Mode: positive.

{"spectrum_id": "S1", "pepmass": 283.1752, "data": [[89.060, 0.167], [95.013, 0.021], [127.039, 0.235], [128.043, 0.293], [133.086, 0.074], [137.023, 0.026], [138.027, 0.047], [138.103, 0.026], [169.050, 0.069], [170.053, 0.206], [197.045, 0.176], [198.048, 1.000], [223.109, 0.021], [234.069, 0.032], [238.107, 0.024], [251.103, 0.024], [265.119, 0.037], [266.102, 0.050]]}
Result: Composition C12H27O7+; not identified further. Much of the strong signal is not assigned to this ion. Retention time: 159 s.

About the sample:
Source given for the study: environmental samples
Acquired on: Q Exactive
Extract: solid-phase extraction, PPL cartridge
Setting: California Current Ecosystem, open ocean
Material: seawater dissolved organic matter
Title: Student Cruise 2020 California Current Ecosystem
Tags: DOM, Ocean, CCE
MassIVE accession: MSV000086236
